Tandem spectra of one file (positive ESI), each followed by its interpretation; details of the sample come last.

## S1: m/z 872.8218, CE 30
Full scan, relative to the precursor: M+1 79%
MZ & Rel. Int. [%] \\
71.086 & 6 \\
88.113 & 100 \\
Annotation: By mass alone: 88.113 C5H14N+, 71.086 C5H11+. No confident formula. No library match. Retention time: 29.7 min.

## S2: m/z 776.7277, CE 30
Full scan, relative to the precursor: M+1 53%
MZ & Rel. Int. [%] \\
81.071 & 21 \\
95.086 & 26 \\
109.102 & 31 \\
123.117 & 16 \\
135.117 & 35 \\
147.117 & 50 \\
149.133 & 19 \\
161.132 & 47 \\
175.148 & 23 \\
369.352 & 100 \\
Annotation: A weak lead: CE 26:3, C53H90O2, [M+NH4]+. Retention time: 29.7 min.
Annotated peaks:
  81.071: C6H9+
  95.086: C7H11+
  109.102: C8H13+
  123.117: C9H15+
  135.117: C10H15+
  147.117: C11H15+
  149.133: C11H17+
  161.132: C12H17+
  175.148: C13H19+
  369.352: C27H45+

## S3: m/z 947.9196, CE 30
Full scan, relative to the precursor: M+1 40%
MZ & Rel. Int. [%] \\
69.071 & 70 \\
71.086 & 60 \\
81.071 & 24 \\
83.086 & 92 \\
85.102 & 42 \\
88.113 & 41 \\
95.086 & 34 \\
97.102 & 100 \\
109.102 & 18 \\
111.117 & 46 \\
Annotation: By mass alone: 111.117 C8H15+, 109.102 C8H13+, 97.102 C7H13+, 95.086 C7H11+, 88.113 C5H14N+, 85.102 C6H13+, 83.086 C6H11+, 81.071 C6H9+, 71.086 C5H11+, 69.071 C5H9+. No confident formula. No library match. Retention time: 29.7 min.

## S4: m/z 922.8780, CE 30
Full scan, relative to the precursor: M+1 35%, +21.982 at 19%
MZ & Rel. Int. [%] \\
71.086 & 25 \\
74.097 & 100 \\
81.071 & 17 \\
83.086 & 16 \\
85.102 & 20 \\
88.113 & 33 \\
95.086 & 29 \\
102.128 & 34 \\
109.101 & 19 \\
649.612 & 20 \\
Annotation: Ion formula C58H116NO6+; adduct and structure open. Class: Glycerolipids. A better scan would help confirm this. Retention time: 29.7 min.
Annotated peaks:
  71.086: C5H11+
  81.071: C6H9+
  83.086: C6H11+
  85.102: C6H13+
  95.086: C7H11+
  109.101: C8H13+
  649.612: C42H81O4+

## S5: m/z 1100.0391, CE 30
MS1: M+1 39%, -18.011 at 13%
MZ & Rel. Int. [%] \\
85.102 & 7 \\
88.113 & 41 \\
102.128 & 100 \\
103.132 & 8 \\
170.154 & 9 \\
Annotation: By mass alone: 170.154 C10H20NO+, 102.128 C6H16N+, 88.113 C5H14N+, 85.102 C6H13+. No confident formula. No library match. Retention time: 29.8 min.

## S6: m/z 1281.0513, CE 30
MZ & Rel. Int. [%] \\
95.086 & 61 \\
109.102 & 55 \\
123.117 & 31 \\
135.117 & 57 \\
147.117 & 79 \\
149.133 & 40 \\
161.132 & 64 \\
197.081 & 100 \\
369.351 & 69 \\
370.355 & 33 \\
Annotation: By mass alone: 161.132 C12H17+, 149.133 C11H17+, 147.117 C11H15+, 135.117 C10H15+, 123.117 C9H15+, 109.102 C8H13+, 95.086 C7H11+. No confident formula. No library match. Retention time: 29.8 min.

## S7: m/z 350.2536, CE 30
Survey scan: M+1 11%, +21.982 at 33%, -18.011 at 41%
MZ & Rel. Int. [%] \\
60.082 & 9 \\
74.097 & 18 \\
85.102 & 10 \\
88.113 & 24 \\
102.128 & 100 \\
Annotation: Best ion formula, uncertain: C17H36NO6+. Retention time: 29.8 min.
Annotated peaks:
  85.102: C6H13+

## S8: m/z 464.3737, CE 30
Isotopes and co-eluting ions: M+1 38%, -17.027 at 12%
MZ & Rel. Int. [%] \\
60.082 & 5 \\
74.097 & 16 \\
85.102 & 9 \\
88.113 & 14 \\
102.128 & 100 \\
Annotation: Tentative formulas, best first: C28H50NO4+ 0.89. Assuming C28H50NO4+: main product ions: 102.128 C6H16N+, 88.113 C5H14N+, 85.102 C6H13+, 74.097 C4H12N+, 60.082 C3H10N+. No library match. Retention time: 29.9 min.

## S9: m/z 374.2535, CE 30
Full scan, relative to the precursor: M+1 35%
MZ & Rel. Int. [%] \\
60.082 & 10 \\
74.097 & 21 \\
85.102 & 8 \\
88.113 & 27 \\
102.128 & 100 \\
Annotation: Best ion formula, uncertain: C19H36NO6+. Retention time: 29.9 min.
Annotated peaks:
  60.082: C3H10N+
  74.097: C4H12N+
  85.102: C6H13+
  88.113: C5H14N+
  102.128: C6H16N+

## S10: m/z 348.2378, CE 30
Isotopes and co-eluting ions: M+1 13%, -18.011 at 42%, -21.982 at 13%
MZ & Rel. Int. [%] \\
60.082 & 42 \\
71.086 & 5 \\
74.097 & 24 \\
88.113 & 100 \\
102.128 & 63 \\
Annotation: Best ion formula, uncertain: C17H34NO6+. Retention time: 29.9 min.
Annotated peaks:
  71.086: C5H11+

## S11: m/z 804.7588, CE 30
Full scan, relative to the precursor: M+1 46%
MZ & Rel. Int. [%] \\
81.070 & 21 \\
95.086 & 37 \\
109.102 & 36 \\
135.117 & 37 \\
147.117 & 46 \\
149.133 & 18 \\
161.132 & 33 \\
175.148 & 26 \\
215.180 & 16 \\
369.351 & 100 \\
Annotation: By mass alone: 161.132 C12H17+, 149.133 C11H17+, 147.117 C11H15+, 135.117 C10H15+, 109.102 C8H13+, 95.086 C7H11+, 81.070 C6H9+. No confident formula. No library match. Retention time: 29.9 min.

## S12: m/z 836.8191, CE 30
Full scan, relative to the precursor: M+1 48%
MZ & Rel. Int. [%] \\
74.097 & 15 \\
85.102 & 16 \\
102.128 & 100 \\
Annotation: By mass alone: 102.128 C6H16N+, 85.102 C6H13+, 74.097 C4H12N+. No confident formula. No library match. Retention time: 30.0 min.

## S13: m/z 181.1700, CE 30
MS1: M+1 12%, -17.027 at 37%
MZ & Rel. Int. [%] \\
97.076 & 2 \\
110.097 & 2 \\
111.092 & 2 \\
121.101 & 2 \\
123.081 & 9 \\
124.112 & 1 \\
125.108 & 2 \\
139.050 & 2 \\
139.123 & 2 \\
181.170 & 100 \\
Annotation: Best ion formula, uncertain: C11H21N2+. This spectrum alone may not be enough to confirm it. Retention time: 30.0 min.
Annotated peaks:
  97.076: C5H9N2+ loss of C6H12
  110.097: C7H12N+ loss of C4H9N
  111.092: C6H11N2+ loss of C5H10
  121.101: C9H13+ loss of C2H8N2
  124.112: C8H14N+ loss of C3H7N
  125.108: C7H13N2+ loss of C4H8
  139.123: C8H15N2+ loss of C3H6
  181.170: C11H21N2+ precursor

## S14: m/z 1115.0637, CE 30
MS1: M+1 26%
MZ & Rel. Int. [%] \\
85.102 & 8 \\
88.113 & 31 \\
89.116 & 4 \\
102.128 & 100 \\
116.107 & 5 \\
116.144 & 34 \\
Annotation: By mass alone: 116.144 C7H18N+, 116.107 C6H14NO+, 102.128 C6H16N+, 88.113 C5H14N+, 85.102 C6H13+. No confident formula. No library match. Retention time: 30.0 min.

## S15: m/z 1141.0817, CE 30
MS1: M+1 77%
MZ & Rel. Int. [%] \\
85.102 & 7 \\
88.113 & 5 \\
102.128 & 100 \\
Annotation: By mass alone: 102.128 C6H16N+, 85.102 C6H13+. No confident formula. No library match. Retention time: 30.0 min.

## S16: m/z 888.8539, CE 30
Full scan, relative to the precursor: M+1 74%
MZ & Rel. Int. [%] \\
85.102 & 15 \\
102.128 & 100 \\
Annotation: By mass alone: 102.128 C6H16N+, 85.102 C6H13+. No confident formula. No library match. Retention time: 30.0 min.

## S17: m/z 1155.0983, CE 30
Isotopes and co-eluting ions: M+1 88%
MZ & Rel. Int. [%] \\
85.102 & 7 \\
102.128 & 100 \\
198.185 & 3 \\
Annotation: Best ion formula, uncertain: C75H144NO6+. A better scan would help confirm this. Retention time: 30.1 min.
Annotated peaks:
  85.102: C6H13+

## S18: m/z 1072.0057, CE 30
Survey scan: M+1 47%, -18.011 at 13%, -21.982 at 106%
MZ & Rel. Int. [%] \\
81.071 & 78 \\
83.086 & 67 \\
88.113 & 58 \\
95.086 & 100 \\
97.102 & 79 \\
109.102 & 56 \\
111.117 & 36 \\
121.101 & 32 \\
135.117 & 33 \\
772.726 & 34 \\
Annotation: By mass alone: 135.117 C10H15+, 121.101 C9H13+, 111.117 C8H15+, 109.102 C8H13+, 97.102 C7H13+, 95.086 C7H11+, 88.113 C5H14N+, 83.086 C6H11+, 81.071 C6H9+. No confident formula. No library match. Retention time: 30.1 min.

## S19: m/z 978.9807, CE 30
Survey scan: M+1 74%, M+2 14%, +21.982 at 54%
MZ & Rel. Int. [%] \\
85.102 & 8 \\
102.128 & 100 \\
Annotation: By mass alone: 102.128 C6H16N+, 85.102 C6H13+. No confident formula. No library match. Retention time: 30.1 min.

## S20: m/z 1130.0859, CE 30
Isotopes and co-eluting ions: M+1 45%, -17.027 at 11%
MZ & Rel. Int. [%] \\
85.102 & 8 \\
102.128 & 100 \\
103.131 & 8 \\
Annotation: Best ion formula, uncertain: C73H142NO6+. What was isolated is the M+1 isotope of that ion. Retention time: 30.1 min.

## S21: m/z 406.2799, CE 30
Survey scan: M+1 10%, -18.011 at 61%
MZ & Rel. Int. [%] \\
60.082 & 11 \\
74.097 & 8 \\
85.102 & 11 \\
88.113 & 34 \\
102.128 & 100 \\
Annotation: Best ion formula, uncertain: C20H40NO7+. This ion alone may not settle the call. Retention time: 30.2 min.
Annotated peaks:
  60.082: C3H10N+
  74.097: C4H12N+
  85.102: C6H13+
  88.113: C5H14N+
  102.128: C6H16N+

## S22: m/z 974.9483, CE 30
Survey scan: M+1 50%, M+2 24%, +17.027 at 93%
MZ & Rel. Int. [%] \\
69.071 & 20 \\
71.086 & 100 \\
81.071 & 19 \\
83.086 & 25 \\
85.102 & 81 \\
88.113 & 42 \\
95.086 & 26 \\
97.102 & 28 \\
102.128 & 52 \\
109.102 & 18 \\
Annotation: Best ion formula, uncertain: C63H124NO5+. Retention time: 30.2 min.
Annotated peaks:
  69.071: C5H9+
  71.086: C5H11+
  81.071: C6H9+
  83.086: C6H11+
  85.102: C6H13+
  95.086: C7H11+
  97.102: C7H13+
  109.102: C8H13+

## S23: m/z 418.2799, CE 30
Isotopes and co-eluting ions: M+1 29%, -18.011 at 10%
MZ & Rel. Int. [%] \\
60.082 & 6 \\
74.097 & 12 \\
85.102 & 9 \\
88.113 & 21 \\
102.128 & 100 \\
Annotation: Tentative formulas, best first: C21H40NO7+ 0.83. Assuming C21H40NO7+: main product ions: 102.128 C6H16N+, 88.113 C5H14N+, 85.102 C6H13+, 74.097 C4H12N+, 60.082 C3H10N+. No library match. Retention time: 30.3 min.

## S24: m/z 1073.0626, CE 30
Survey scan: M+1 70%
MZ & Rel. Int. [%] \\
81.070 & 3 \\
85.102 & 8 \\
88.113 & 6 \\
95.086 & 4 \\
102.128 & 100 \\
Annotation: By mass alone: 102.128 C6H16N+, 88.113 C5H14N+, 85.102 C6H13+. No confident formula. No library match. Retention time: 30.3 min.

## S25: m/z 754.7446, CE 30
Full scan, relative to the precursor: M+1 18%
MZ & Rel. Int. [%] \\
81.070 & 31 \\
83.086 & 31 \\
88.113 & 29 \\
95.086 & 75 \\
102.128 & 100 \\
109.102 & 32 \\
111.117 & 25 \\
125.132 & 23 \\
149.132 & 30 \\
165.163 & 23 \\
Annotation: Best ion formula, uncertain: C51H96NO2+. Retention time: 30.3 min.
Annotated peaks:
  81.070: C6H9+
  83.086: C6H11+
  95.086: C7H11+
  109.102: C8H13+
  111.117: C8H15+
  125.132: C9H17+
  149.132: C11H17+
  165.163: C12H21+

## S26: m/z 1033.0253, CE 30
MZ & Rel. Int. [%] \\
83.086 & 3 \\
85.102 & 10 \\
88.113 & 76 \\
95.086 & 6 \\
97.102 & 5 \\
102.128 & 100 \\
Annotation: By mass alone: 102.128 C6H16N+, 97.102 C7H13+, 95.086 C7H11+, 88.113 C5H14N+, 85.102 C6H13+. No confident formula. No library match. Retention time: 30.3 min.

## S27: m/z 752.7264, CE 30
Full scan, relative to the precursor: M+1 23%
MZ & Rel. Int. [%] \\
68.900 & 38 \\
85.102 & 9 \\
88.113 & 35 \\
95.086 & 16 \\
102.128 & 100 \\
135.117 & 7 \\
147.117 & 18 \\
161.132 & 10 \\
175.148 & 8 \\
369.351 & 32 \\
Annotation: By mass alone: 161.132 C12H17+, 147.117 C11H15+, 135.117 C10H15+, 102.128 C6H16N+, 95.086 C7H11+, 88.113 C5H14N+, 85.102 C6H13+. No confident formula. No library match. Retention time: 30.3 min.

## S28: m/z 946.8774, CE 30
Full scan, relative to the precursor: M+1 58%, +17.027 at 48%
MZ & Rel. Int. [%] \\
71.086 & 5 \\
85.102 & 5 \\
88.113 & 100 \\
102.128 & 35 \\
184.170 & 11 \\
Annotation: Best ion formula, uncertain: C60H116NO6+. Retention time: 30.4 min.
Annotated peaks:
  71.086: C5H11+
  85.102: C6H13+
  184.170: C11H22NO+

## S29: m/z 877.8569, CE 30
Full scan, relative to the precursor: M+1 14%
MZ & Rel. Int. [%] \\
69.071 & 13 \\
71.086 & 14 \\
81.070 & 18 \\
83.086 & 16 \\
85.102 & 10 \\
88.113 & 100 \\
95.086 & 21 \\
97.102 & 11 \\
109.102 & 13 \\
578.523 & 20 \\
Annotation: By mass alone: 109.102 C8H13+, 97.102 C7H13+, 95.086 C7H11+, 88.113 C5H14N+, 85.102 C6H13+, 83.086 C6H11+, 81.070 C6H9+, 69.071 C5H9+. No confident formula. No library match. Retention time: 30.4 min.

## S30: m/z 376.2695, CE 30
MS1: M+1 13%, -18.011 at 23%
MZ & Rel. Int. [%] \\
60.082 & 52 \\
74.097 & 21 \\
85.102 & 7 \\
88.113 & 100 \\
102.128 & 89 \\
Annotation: Best ion formula, uncertain: C19H38NO6+. Retention time: 30.5 min.
Annotated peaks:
  85.102: C6H13+

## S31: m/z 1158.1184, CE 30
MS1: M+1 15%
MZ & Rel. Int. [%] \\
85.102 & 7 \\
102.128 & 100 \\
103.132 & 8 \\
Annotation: Best ion formula, uncertain: C75H146NO6+. What was isolated is the M+1 isotope of that ion. Retention time: 30.5 min.

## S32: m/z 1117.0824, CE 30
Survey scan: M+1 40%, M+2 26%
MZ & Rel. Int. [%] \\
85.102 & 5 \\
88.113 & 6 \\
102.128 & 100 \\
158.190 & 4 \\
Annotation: By mass alone: 102.128 C6H16N+, 88.113 C5H14N+, 85.102 C6H13+. No confident formula. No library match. Retention time: 30.5 min.

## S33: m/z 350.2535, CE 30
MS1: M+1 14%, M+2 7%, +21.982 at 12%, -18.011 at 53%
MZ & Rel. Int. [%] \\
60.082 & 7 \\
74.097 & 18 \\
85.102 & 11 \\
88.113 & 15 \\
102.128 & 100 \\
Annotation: Best ion formula, uncertain: C17H36NO6+. Retention time: 30.6 min.
Annotated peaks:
  85.102: C6H13+

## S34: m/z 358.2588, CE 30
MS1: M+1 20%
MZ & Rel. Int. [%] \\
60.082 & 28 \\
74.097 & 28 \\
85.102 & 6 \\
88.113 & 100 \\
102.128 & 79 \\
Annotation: Best ion formula, uncertain: C19H36NO5+. Retention time: 30.6 min.
Annotated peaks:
  60.082: C3H10N+
  74.097: C4H12N+
  85.102: C6H13+
  88.113: C5H14N+
  102.128: C6H16N+

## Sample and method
Sample origin: Homo sapiens
Acquired on: Thermo Q Exactive Orbitrap
Strain: MiaPaCa-2
Material: pancreatic cancer cells
Extract: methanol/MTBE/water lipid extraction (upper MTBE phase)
Run details: chromatography: Reversed phase; Cadenza CD-C18 HPLC column (3.0 μm) 2.0 mm i.d. x 150 mm length (Imtakt, CD025)
Project: The effects of cystine limitation stress adaptation (CLSA) to lipidomics changes in pancreatic cancer cells
